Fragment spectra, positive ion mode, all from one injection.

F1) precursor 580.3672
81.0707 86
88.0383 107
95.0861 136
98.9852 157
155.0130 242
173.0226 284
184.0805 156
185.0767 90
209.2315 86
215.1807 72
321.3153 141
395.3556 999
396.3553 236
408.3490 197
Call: Small ions: 95.0861 C7H11+, 88.0383 C3H6NO2+, 81.0707 C6H9+. No formula scored well. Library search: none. RT = 8.1 min

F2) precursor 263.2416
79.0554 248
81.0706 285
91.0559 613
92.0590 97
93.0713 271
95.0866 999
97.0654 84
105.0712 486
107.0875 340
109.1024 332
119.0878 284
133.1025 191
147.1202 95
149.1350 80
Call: No formula scored well. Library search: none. RT = 7.8 min

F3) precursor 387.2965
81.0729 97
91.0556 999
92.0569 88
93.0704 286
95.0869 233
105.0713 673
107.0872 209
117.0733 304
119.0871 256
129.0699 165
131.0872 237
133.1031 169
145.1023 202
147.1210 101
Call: Small ions: 107.0872 C8H11+, 95.0869 C7H11+, 93.0704 C7H9+. No formula scored well. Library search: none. RT = 7.8 min

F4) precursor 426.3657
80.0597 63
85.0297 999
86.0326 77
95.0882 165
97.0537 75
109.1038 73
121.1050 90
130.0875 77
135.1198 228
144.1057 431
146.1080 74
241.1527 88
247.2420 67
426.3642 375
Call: Small ions: 85.0297 C4H5O2+. No formula scored well. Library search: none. RT = 7.8 min

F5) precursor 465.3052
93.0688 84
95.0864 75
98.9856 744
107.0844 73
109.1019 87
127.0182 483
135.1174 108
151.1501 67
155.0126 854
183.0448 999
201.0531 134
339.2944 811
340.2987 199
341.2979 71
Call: Small ions: 135.1174 C10H15+, 109.1019 C8H13+, 95.0864 C7H11+. No formula scored well. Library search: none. RT = 7.9 min

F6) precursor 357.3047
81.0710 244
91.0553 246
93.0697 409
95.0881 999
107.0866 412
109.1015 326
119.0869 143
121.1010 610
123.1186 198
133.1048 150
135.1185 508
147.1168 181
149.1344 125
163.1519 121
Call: Small ions: 135.1185 C10H15+, 109.1015 C8H13+, 107.0866 C8H11+, 81.0710 C6H9+. No formula scored well. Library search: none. RT = 8.5 min

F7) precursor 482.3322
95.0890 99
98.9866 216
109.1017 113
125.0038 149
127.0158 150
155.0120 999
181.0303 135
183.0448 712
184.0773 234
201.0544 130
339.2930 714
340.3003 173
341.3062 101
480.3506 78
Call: Best ion formula, uncertain: C27H48NO4S+. The call may need more than this one scan. Estimated probability 0.65. RT = 8.0 min.
Peaks: m/z 341.3062 C21H41O3+ | m/z 201.0544 C12H9O3+ | m/z 183.0448 C12H7O2+ | m/z 125.0038 C6H5OS+ | m/z 109.1017 C8H13+

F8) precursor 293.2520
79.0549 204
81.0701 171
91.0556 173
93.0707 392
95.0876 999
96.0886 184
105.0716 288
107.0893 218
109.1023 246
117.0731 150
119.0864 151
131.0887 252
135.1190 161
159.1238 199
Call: Small ions: 93.0707 C7H9+, 79.0549 C6H7+. No formula scored well. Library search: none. RT = 7.7 min

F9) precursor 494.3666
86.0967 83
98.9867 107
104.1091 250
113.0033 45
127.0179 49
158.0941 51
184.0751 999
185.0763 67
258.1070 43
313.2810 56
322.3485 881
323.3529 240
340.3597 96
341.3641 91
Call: C25H53NO6P+; most likely C25H52NO6P as [M+H]+. No structure assigned. RT = 8.3 min

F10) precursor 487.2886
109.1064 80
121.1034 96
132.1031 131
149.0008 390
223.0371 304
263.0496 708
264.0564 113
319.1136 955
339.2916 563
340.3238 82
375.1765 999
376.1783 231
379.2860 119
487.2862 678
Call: No formula scored well. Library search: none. RT = 8.1 min

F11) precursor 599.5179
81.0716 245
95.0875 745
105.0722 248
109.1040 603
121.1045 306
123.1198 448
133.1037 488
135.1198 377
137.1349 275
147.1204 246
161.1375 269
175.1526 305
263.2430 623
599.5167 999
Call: Small ions: 81.0716 C6H9+. No formula scored well. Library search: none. RT = 7.7 min

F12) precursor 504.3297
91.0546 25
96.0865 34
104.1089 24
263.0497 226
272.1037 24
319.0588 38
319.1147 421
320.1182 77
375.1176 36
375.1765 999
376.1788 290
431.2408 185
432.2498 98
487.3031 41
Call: Candidate ion formulas, none certain: C29H46NO6+ (score 0.32, explains 78%). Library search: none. RT = 8.1 min

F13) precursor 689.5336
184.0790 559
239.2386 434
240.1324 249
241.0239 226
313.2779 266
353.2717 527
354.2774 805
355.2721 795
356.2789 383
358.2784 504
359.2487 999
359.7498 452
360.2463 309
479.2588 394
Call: No formula scored well. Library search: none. RT = 8.1 min

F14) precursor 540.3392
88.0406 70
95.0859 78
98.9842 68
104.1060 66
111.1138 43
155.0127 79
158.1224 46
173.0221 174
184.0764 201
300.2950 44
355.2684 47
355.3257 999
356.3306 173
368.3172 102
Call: Small ions: 104.1060 C5H14NO+, 95.0859 C7H11+, 88.0406 C3H6NO2+. No formula scored well. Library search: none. RT = 7.6 min

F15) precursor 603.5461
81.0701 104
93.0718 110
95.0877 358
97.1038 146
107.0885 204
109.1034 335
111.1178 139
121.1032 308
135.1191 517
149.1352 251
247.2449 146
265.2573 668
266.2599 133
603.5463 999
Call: Small ions: 111.1178 C8H15+. No formula scored well. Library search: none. RT = 8.2 min

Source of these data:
Organism: Mus musculus
Instrument: maXis
Sample: method: C18 reverse phase, ESI positive, maXis Impact HD; health: healthy; background: antibiotic treated (ampicillin, vancomycin, neomycin, metronidazole); treatment: vehicle gavage; extract: methanol-water (7:3); material: stomach
Title: Antibiotic Mice All Tissue
